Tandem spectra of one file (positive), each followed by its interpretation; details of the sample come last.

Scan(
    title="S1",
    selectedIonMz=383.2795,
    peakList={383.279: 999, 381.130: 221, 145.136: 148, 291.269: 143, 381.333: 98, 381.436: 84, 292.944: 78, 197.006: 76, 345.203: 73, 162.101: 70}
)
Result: Ion formula probably C22H39O5+. A better scan would help confirm this. tR 7.3 min.

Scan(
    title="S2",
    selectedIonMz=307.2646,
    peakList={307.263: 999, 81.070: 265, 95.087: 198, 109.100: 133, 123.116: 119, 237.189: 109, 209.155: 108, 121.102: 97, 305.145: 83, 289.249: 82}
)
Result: Composition C20H35O2+; not identified further. A better scan would help confirm this. tR 7.3 min.

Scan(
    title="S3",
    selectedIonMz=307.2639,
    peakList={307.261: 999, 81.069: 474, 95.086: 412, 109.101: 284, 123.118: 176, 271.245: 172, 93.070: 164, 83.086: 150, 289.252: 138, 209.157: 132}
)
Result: A weak lead: FA 20:3, C20H34O2, [M+H]+. tR 7.4 min.

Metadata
Organism: Homo sapiens
Acquired on: impact
Preparation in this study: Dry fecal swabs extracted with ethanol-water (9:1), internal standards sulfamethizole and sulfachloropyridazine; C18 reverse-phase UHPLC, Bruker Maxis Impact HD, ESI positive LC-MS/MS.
This injection: material: feces; clinical group: healthy; method: C18 reverse phase, ESI positive, Maxis Impact HD; extract: ethanol-water (9:1); time: day 24
Study: Malawi Legume Study
Tags: Stool, metabolomics
